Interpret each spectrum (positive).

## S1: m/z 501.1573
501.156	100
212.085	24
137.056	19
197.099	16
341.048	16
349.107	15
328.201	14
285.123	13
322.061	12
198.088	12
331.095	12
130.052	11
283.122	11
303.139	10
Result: Best ion formula, uncertain: C20H30NaO13+. This scan alone may not settle the call. tR 122 s.

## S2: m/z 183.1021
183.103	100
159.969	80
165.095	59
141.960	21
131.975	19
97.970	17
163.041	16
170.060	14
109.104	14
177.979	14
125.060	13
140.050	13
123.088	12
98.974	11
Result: The ion is C10H15O3+. This scan alone may not settle the call. Some main peaks are unassigned, so the spectrum may be mixed. tR 123 s.

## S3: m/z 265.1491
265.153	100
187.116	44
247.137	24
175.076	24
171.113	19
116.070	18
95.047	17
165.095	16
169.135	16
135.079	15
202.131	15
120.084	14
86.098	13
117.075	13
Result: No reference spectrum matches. No confident formula. Low-mass fragments fit 86.098 C5H12N+. Possible markers: 86.098 (leucine or isoleucine immonium). tR 124 s.

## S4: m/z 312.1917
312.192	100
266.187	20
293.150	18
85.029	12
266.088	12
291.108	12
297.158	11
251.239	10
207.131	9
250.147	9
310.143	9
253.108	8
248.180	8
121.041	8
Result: Best ion formula, uncertain: C15H26N3O4+. This ion alone may not settle the call. tR 125 s.

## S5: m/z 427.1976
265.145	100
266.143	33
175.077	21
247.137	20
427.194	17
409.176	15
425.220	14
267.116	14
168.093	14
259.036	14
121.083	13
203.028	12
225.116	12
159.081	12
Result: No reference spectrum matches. No confident formula. Losses from the precursor: C6H10O5 to 265.145, C6H12O6 to 247.137. tR 126 s.

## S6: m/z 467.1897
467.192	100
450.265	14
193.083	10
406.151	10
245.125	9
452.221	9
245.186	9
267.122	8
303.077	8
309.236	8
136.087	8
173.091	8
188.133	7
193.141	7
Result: Best ion formula, uncertain: C21H32NaO10+. This ion alone may not settle the call. tR 126 s.

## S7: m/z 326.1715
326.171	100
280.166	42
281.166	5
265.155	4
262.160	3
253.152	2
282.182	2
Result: Ion C15H24N3O5+, likely [M+H]+ of C15H23N3O5; structure open. tR 127 s.
Candidates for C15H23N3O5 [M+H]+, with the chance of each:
- O=C(O)CCCCCCCC(=O)NC(Cc1cnc[nH]1)C(=O)O (in silico), p=0.20
- something else, p=0.80
Peak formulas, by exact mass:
- 326.171 C15H24N3O5+ (precursor)
- 282.182 C14H24N3O3+ loss of CO2
- 280.166 C14H22N3O3+ loss of CH2O2
- 265.155 C14H21N2O3+ loss of CH3NO2

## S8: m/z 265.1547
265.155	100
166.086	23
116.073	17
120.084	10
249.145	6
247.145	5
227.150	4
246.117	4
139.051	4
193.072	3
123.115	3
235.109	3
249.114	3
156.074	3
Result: Ion C14H21N2O3+, likely [M+H]+ of C14H20N2O3; structure open. tR 130 s.

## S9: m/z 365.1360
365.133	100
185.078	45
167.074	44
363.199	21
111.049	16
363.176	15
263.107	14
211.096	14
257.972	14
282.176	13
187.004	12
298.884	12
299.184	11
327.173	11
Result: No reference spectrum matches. No confident formula. tR 130 s.

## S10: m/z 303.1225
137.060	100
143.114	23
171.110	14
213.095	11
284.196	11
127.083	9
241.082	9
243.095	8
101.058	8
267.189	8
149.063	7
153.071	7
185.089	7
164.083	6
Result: Ion C17H19O5+, likely [M+H]+ of C17H18O5; structure open. tR 133 s.
Peak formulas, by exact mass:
- 153.071 C12H9+
- 137.060 C8H9O2+

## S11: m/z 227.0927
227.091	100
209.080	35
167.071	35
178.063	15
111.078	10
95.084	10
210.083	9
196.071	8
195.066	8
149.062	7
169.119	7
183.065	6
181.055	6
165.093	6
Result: Ion C11H15O5+, likely [M+H]+ of C11H14O5; structure open. This scan alone may not settle the call. tR 137 s.
Peak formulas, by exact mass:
- 227.091 C11H15O5+ (precursor)
- 209.080 C11H13O4+ loss of H2O
- 195.066 C10H11O4+ loss of CH4O
- 183.065 C9H11O4+ loss of C2H4O
- 167.071 C9H11O3+ loss of C2H4O2

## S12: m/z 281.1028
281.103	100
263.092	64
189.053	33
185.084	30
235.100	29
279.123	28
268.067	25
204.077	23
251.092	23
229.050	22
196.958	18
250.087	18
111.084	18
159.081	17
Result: Best ion formula, uncertain: C14H17O6+. This scan alone may not settle the call. tR 137 s.

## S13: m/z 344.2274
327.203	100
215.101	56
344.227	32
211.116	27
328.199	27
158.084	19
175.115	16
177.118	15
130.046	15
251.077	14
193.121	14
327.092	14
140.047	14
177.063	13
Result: Best ion formula, uncertain: C14H34NO8+. This scan alone may not settle the call. tR 140 s.

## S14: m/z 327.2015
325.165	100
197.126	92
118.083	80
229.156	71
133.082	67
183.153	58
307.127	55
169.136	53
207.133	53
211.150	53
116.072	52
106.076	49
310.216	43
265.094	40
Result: The ion is C14H31O8+. This scan alone may not settle the call. Some main peaks are unassigned, so the spectrum may be mixed. tR 140 s.

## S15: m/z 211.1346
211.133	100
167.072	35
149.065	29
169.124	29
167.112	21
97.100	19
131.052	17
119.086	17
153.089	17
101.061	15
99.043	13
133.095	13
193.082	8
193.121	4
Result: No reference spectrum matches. No confident formula. Low-mass fragments fit 119.086 C9H11+. tR 140 s.

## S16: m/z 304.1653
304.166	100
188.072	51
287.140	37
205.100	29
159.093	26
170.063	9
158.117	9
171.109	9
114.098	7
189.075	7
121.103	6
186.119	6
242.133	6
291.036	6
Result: Tentatively Val-trp, CC(C)C(N)C(=O)NC(Cc1c[nH]c2ccccc12)C(=O)O or a related isomer (C16H21N3O3, [M+H]+). Class: Carboxylic acids and derivatives. tR 141 s.
Candidates, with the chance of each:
- Val-trp, CC(C)C(N)C(=O)NC(Cc1c[nH]c2ccccc12)C(=O)O as [M+H]+, p=0.31
- 2-(2-aminopentanoylamino)-3-(1H-indol-3-yl)propanoic acid, CCCC(N)C(=O)NC(Cc1c[nH]c2ccccc12)C(=O)O as [M+H]+, p=0.11
- 3-(1H-indol-3-yl)-2-(pent-4-enoylamino)propanoic acid, C=CCCC(=O)NC(Cc1c[nH]c2ccccc12)C(=O)O as [M+NH4]+, p=0.03
- something else, p=0.55
Peak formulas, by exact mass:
- 304.166 C16H22N3O3+ (precursor)
- 287.140 C16H19N2O3+ loss of NH3
- 188.072 C11H10NO2+
- 159.093 C10H11N2+

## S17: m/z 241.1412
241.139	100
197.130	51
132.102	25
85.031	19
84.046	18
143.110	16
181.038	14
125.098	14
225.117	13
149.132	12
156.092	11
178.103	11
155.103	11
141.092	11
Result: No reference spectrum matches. No confident formula. tR 141 s.

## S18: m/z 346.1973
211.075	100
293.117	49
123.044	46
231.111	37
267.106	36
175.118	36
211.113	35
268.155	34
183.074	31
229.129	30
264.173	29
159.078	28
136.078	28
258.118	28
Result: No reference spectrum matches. No confident formula. tR 142 s.

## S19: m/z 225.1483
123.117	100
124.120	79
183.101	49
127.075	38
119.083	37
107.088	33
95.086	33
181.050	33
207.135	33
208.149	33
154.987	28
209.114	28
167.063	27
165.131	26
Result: Ion C13H21O3+, likely [M+H]+ of C13H20O3; structure open. tR 143 s.

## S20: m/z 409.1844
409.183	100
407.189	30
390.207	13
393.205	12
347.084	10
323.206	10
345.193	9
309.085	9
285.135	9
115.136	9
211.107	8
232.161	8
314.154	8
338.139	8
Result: Best ion formula, uncertain: C19H30NaO8+. This ion alone may not settle the call. tR 143 s.

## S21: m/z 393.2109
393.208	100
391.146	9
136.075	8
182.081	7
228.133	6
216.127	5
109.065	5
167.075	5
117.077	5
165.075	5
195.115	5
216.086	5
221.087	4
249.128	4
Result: Best ion formula, uncertain: C16H34NaO9+. This ion alone may not settle the call. tR 143 s.

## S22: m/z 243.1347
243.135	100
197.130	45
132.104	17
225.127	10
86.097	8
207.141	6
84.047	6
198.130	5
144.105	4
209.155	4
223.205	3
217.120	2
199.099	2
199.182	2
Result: Ion C11H19N2O4+, likely [M+H]+ of C11H18N2O4; structure open. Class: Carboxylic acids and derivatives. This scan alone may not settle the call. tR 144 s.
Candidates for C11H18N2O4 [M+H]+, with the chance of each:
- Pyroglutamylleucine, CC(C)CC(NC(=O)C1CCC(=O)N1)C(=O)O, p=0.34
- PyroglutamylIsoleucine, CCC(C)C(NC(=O)C1CCC(=O)N1)C(=O)O, p=0.10
- 2-[(5-oxopyrrolidine-2-carbonyl)amino]hexanoic acid, CCCCC(NC(=O)C1CCC(=O)N1)C(=O)O, p=0.03
- something else, p=0.53
Peak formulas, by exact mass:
- 243.135 C11H19N2O4+ (precursor)
- 217.120 C9H17N2O4+ loss of C2H2
- 199.099 C10H15O4+ loss of CH4N2
- 197.130 C10H17N2O2+ loss of CH2O2
- 86.097 C5H12N+

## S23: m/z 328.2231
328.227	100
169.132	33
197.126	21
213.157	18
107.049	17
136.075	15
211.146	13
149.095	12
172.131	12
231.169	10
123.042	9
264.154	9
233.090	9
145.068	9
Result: Best ion formula, uncertain: C16H30N3O4+. This spectrum alone may not be enough to confirm it. tR 144 s.

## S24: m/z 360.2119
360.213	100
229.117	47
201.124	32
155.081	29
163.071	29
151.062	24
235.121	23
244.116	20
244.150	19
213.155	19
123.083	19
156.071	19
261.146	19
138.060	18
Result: Best ion formula, uncertain: C16H30N3O6+. This spectrum alone may not be enough to confirm it. tR 144 s.

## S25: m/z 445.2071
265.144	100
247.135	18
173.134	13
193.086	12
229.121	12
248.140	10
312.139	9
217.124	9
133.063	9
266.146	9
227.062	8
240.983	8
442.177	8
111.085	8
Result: Ion C21H33O10+, likely [M+H]+ of C21H32O10; structure open. tR 145 s.
Candidates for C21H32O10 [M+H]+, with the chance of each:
- dihydrophaseic acid 4-O-glucoside, CC(C=CC1(O)C2(C)COC1(C)CC(OC1OC(CO)C(O)C(O)C1O)C2)=CC(=O)O, p=0.21
- something else, p=0.79
Peak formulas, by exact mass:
- 265.144 C15H21O4+
- 247.135 C15H19O3+
- 217.124 C14H17O2+
- 193.086 C11H13O3+
- 173.134 C13H17+

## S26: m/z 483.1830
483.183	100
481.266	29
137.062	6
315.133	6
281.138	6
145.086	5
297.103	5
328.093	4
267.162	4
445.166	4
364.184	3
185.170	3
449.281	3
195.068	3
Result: Best ion formula, uncertain: C21H32NaO11+. This ion alone may not settle the call. tR 146 s.

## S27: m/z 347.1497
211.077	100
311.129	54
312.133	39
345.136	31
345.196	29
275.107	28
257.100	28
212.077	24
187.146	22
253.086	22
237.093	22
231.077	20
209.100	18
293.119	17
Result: The ion is C19H23O6+. This scan alone may not settle the call. tR 146 s.

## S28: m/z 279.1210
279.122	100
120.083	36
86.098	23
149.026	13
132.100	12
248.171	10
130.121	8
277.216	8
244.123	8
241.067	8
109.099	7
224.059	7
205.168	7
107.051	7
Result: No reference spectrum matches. No confident formula. Low-mass fragments fit 107.051 C7H7O+, 86.098 C5H12N+. Possible markers: 86.098 (leucine or isoleucine immonium). tR 146 s.

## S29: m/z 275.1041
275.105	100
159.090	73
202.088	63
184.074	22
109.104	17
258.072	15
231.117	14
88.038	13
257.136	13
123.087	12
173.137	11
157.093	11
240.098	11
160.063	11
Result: Best ion formula, uncertain: C14H15N2O4+. This scan alone may not settle the call. tR 146 s.

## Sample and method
Species: Homo sapiens
Mass spectrometer: maXis
Preparation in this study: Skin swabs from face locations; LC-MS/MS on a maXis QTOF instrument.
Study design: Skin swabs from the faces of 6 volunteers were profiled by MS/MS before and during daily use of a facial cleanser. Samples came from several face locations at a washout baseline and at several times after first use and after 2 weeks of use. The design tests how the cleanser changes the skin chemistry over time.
This injection: material: facial skin swab; time: day 1, 0 hours after first use; treatment: Colgate facial cleanser
Data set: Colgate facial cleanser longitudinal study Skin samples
